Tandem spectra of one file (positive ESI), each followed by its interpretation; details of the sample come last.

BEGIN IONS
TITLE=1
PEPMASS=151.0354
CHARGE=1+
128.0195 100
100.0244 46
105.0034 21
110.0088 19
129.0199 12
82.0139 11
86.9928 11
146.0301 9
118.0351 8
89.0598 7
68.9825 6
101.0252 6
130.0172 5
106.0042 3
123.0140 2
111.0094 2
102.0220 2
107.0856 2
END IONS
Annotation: Probably not a sample metabolite as such: magnesium adduct ion, MgC5H7N2O2+. Estimated probability 0.79. RT = 314 s

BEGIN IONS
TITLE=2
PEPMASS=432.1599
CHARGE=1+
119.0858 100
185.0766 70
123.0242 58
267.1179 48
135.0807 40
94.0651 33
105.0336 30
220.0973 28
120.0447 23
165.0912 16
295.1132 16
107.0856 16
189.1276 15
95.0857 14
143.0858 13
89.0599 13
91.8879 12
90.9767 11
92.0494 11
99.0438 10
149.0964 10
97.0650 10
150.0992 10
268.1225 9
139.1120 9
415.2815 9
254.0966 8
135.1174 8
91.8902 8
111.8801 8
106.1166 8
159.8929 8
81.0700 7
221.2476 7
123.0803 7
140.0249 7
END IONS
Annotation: Fragments with one fitting formula: 165.0912 C10H13O2+, 149.0964 C10H13O+, 143.0858 C11H11+, 139.1120 C9H15O+, 135.1174 C10H15+, 135.0807 C9H11O+, 123.0803 C8H11O+, 119.0858 C9H11+, 107.0856 C8H11+, 99.0438 C5H7O2+, 97.0650 C6H9O+, 95.0857 C7H11+, 94.0651 C6H8N+, 92.0494 C6H6N+, 89.0599 C4H9O2+, 81.0700 C6H9+. RT = 316 s

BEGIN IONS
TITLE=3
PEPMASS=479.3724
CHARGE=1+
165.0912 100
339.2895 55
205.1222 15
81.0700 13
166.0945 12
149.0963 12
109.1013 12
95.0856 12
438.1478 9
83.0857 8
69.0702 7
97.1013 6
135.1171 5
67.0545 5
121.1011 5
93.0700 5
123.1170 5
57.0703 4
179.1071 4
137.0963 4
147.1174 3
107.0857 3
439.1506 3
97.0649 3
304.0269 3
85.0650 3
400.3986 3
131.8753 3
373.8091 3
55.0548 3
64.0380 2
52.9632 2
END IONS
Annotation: Tentatively Cc1c(C)c2c(c(C)c1O)CCC(C)(CCCC(C)CCCC(C)(O)CCC(O)C(C)(C)O)O2 or a related isomer (C29H50O5, [M+H]+). Class: Prenol lipids. Estimated probability 0.50. RT = 317 s.
Possible structures for C29H50O5 [M+H]+ (probability): Cc1c(C)c2c(c(C)c1O)CCC(C)(CCCC(C)CCCC(C)(O)CCC(O)C(C)(C)O)O2 (0.11); CCC(O)C(O)CCC(C)(O)CCCC(C)CCCC1(C)CCc2c(C)c(O)c(C)c(C)c2O1 (0.06); Cc1c(C)c2c(c(C)c1O)CCC(C)(CCCC(CO)CCCC(CO)CCCC(C)CO)O2 (0.04); other (0.79)
Peak assignments: m/z 339.2895 C21H39O3+; m/z 205.1222 C13H17O2+; m/z 179.1071 C11H15O2+; m/z 165.0912 C10H13O2+; m/z 149.0963 C10H13O+; m/z 135.1171 C10H15+; m/z 123.1170 C9H15+; m/z 121.1011 C9H13+; m/z 109.1013 C8H13+; m/z 97.1013 C7H13+; m/z 95.0856 C7H11+; m/z 93.0700 C7H9+; m/z 83.0857 C6H11+; m/z 81.0700 C6H9+; m/z 69.0702 C5H9+; m/z 67.0545 C5H7+; m/z 57.0703 C4H9+

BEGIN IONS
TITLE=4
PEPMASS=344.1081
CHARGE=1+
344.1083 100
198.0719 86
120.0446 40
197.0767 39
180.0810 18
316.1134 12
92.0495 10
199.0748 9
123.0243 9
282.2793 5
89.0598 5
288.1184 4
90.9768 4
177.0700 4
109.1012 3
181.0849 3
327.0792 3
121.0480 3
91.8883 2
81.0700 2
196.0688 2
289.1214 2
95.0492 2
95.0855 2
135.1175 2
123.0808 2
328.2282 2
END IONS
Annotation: Ranked ion formulas (unconfirmed): C13H18N3O8+, score 0.53; C15H23NO4PS+, score 0.31. If right, neutral C13H17N3O8, [M+H]+. If C13H18N3O8+: fragments: 316.1134 C12H18N3O7+, 288.1184 C11H18N3O6+, 198.0719 C4H12N3O6+, 197.0767 C5H13N2O6+, 120.0446 C7H6NO+, 92.0495 C6H6N+, 89.0598 C4H9O2+. Losses from the precursor: CO to 316.1134. RT = 320 s

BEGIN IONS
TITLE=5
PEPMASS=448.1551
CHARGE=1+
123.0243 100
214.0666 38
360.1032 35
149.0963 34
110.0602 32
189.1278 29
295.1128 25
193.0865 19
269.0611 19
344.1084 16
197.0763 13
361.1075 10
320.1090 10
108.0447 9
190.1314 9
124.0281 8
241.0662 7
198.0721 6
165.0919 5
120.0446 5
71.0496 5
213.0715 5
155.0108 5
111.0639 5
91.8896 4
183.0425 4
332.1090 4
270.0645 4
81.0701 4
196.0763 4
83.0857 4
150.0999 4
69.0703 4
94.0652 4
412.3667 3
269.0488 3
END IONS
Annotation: Best ion formula, uncertain: C26H23FNO5+. Estimated probability 0.56. RT = 321 s.
Peak assignments: m/z 332.1090 C21H15FNO2+; m/z 320.1090 C20H15FNO2+; m/z 269.0611 C16H10FO3+; m/z 241.0662 C15H10FO2+; m/z 214.0666 C13H9FNO+; m/z 213.0715 C14H10FO+; m/z 198.0721 C13H9FN+; m/z 197.0763 C14H10F+; m/z 189.1278 C13H17O+; m/z 149.0963 C10H13O+; m/z 123.0243 C7H4FO+; m/z 120.0446 C7H6NO+; m/z 110.0602 C6H8NO+; m/z 71.0496 C4H7O+

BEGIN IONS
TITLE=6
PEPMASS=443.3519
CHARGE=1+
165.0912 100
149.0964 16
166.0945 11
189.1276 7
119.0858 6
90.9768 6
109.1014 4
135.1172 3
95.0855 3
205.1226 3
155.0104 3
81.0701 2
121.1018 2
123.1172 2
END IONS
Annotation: C29H47O3+; most likely C29H46O3 as [M+H]+. No structure assigned. Estimated probability 0.71. RT = 321 s.
Possible structures (probability): 13'-carboxy-alpha-tocopherol, Cc1c(C)c2c(c(C)c1O)CCC(C)(CCCC(C)CCCC(C)CCCC(C)C(=O)O)O2 as [M+H-H2O]+ (0.09); CC(C)=CCCC(C)=CCCC(C)=CCCC(C)(O)CCc1c(C)c(C)c(O)c(O)c1C as [M+H]+ (0.06); CC(C)=CCCC(C)=CCCC(C)=CCCC(C)(O)CCc1c(C)c(O)c(C)c(C)c1O as [M+H]+ (0.06); CC(C)=CCCC(C)=CCCC(C)=CCCC(C)(O)CCc1c(C)c(C)c(C)c(O)c1O as [M+H]+ (0.05); other (0.74)
Peak assignments: m/z 189.1276 C13H17O+; m/z 165.0912 C10H13O2+; m/z 149.0964 C10H13O+; m/z 119.0858 C9H11+

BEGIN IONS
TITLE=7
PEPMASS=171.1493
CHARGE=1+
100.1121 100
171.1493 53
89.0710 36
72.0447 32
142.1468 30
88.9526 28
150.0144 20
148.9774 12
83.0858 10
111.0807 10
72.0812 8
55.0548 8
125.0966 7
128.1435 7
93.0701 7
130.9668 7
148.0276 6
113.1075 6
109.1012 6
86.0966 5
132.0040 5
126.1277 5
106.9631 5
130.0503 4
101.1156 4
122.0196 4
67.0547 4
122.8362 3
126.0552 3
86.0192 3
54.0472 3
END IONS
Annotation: C9H19N2O+; most likely C9H18N2O as [M+H]+. No structure assigned. Estimated probability 0.84. RT = 322 s.
Peak assignments: m/z 171.1493 C9H19N2O+ precursor; m/z 128.1435 C8H18N+; m/z 126.1277 C8H16N+; m/z 125.0966 C8H13O+; m/z 113.1075 C6H13N2+; m/z 111.0807 C7H11O+; m/z 109.1012 C8H13+; m/z 100.1121 C6H14N+; m/z 93.0701 C7H9+; m/z 89.0710 C3H9N2O+; m/z 86.0966 C5H12N+; m/z 83.0858 C6H11+; m/z 72.0812 C4H10N+; m/z 72.0447 C3H6NO+; m/z 55.0548 C4H7+

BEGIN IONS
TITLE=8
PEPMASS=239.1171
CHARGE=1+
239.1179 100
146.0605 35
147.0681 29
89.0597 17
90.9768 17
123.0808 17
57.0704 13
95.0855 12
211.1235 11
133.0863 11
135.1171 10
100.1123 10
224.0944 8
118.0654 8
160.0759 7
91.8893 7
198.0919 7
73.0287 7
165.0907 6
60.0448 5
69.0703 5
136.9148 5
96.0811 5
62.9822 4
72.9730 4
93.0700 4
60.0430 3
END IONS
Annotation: Best ion formula, uncertain: C15H15N2O+. This scan alone may not settle the call. Estimated probability 0.74. RT = 323 s.
Peak assignments: m/z 239.1179 C15H15N2O+ precursor; m/z 224.0944 C14H12N2O+•; m/z 211.1235 C14H15N2+; m/z 198.0919 C13H12NO+; m/z 160.0759 C10H10NO+; m/z 147.0681 C9H9NO+•; m/z 146.0605 C9H8NO+; m/z 123.0808 C8H11O+; m/z 118.0654 C8H8N+; m/z 96.0811 C6H10N+; m/z 95.0855 C7H11+; m/z 93.0700 C7H9+; m/z 69.0703 C5H9+; m/z 60.0448 C2H6NO+; m/z 57.0704 C4H9+

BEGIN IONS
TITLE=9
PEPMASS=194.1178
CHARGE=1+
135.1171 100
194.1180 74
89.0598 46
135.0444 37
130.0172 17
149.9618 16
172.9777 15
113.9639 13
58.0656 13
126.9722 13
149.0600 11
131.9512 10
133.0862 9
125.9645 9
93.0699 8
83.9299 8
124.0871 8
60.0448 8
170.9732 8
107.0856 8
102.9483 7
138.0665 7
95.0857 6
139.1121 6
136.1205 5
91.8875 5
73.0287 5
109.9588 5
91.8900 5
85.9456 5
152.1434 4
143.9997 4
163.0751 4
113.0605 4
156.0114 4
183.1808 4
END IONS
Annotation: Best ion formula, uncertain: C11H16NO2+. May be an in-source fragment. Estimated probability 0.80. RT = 324 s.
Peak assignments: m/z 194.1180 C11H16NO2+ precursor; m/z 163.0751 C10H11O2+; m/z 149.0600 C9H9O2+; m/z 139.1121 C9H15O+; m/z 135.1171 C10H15+; m/z 135.0444 C8H7O2+; m/z 113.0605 C6H9O2+; m/z 107.0856 C8H11+; m/z 95.0857 C7H11+; m/z 93.0699 C7H9+; m/z 73.0287 C3H5O2+; m/z 60.0448 C2H6NO+; m/z 58.0656 C3H8N+

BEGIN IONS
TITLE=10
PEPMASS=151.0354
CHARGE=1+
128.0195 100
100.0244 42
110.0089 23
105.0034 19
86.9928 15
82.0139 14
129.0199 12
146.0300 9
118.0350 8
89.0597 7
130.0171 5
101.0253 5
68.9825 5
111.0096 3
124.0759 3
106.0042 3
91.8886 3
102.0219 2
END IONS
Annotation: Probably not a sample metabolite as such: magnesium adduct ion, MgC5H7N2O2+. Estimated probability 0.79. RT = 325 s

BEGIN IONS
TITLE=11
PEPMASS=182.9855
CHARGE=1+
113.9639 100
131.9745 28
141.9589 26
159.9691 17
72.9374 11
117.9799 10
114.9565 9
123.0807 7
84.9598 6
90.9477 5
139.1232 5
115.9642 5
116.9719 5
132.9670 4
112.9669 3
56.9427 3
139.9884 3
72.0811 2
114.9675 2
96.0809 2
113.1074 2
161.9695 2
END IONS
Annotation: Reads as inorganic or metal-containing ion. Estimated probability 0.80. RT = 326 s

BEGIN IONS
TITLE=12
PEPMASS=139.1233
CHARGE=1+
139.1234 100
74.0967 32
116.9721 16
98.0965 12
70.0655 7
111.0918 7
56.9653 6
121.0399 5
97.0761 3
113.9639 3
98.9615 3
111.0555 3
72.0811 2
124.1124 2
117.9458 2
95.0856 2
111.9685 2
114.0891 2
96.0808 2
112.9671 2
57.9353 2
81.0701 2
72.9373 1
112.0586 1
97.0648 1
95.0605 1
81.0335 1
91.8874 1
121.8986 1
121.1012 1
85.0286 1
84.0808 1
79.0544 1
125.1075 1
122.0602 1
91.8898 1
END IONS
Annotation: Best ion formula, uncertain: C8H15N2+. The call may need more than this one scan. Estimated probability 0.73. RT = 326 s.
Peak assignments: m/z 139.1234 C8H15N2+ precursor; m/z 111.0918 C6H11N2+; m/z 98.0965 C6H12N+; m/z 97.0761 C5H9N2+; m/z 96.0808 C6H10N+; m/z 95.0856 C7H11+; m/z 95.0605 C5H7N2+; m/z 81.0701 C6H9+; m/z 74.0967 C4H12N+; m/z 72.0811 C4H10N+; m/z 70.0655 C4H8N+

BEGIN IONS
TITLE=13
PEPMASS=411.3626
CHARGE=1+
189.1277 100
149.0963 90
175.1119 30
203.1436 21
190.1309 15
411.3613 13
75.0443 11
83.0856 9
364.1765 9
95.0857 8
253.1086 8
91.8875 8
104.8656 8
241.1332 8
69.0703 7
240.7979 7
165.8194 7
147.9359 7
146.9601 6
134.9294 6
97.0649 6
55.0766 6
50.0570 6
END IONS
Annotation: Tentatively CC(C)=CCCC(C)CCCC(C)=CCCC1(C)CCc2cc(C)c(C)c(C)c2O1 or a related isomer (C29H46O, [M+H]+). Estimated probability 0.51. RT = 327 s.
Possible structures (probability): CC(C)=CCCC(C)CCCC(C)=CCCC1(C)CCc2cc(C)c(C)c(C)c2O1 as [M+H]+ (0.09); CC(C)=CCCC(C)CCCC(C)CCCC1(C)CCc2c(C)c(O)c(C)c(C)c2O1 as [M+H-H2O]+ (0.06); CC(C)=CCCC(C)CCCC(C)=CCCC1(C)CCc2c(C)cc(C)c(C)c2O1 as [M+H]+ (in silico) (0.03); other (0.82)
Peak assignments: m/z 411.3613 C29H47O+ precursor; m/z 203.1436 C14H19O+; m/z 189.1277 C13H17O+; m/z 175.1119 C12H15O+; m/z 149.0963 C10H13O+; m/z 97.0649 C6H9O+; m/z 95.0857 C7H11+; m/z 83.0856 C6H11+; m/z 69.0703 C5H9+

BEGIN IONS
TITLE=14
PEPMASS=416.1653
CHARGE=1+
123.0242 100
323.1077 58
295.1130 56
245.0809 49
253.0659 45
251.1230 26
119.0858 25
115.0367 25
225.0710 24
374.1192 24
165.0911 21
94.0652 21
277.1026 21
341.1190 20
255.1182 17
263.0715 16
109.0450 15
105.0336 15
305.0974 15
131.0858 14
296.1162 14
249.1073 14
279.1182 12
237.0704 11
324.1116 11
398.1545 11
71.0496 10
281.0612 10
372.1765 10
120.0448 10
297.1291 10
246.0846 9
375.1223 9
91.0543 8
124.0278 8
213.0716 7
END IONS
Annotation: C26H23FNO3+; most likely C26H22FNO3 as [M+H]+. No structure assigned. Estimated probability 0.78. RT = 327 s.
Possible structures for C26H22FNO3 [M+H]+ (probability): CC(C)C(=O)C(C(=O)Nc1ccccc1)=C(C(=O)c1ccc(F)cc1)c1ccccc1 (0.23); other (0.77)
Peak assignments: m/z 398.1545 C26H21FNO2+; m/z 374.1192 C23H17FNO3+; m/z 372.1765 C25H23FNO+; m/z 297.1291 C19H18FO2+; m/z 281.0612 C17H10FO3+; m/z 279.1182 C19H16FO+; m/z 277.1026 C19H14FO+; m/z 263.0715 C17H11O3+; m/z 255.1182 C17H16FO+; m/z 251.1230 C18H16F+; m/z 249.1073 C18H14F+; m/z 213.0716 C14H10FO+; m/z 165.0911 C10H13O2+; m/z 131.0858 C10H11+; m/z 123.0242 C7H4FO+; m/z 119.0858 C9H11+; m/z 109.0450 C7H6F+; m/z 105.0336 C7H5O+; m/z 94.0652 C6H8N+; m/z 91.0543 C7H7+; m/z 71.0496 C4H7O+

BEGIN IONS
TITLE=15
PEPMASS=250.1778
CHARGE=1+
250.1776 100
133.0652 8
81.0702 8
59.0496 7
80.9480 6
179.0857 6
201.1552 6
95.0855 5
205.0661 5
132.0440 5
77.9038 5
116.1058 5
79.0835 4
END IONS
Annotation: Ion formula C13H25NNaO2+; adduct and structure open. This ion alone may not settle the call. RT = 329 s

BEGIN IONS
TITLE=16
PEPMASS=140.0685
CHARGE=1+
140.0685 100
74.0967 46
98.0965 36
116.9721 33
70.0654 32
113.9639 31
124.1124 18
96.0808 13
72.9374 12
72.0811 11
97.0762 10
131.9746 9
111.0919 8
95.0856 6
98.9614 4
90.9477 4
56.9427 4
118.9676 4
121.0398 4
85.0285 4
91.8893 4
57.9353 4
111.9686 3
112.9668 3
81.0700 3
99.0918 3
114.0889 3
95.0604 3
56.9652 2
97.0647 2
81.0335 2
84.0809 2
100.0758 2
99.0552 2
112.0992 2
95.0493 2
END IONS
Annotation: Fragments with one fitting formula: 95.0604 C5H7N2+, 72.0811 C4H10N+, 70.0654 C4H8N+. Possible markers: 70.0654 (proline immonium). RT = 333 s
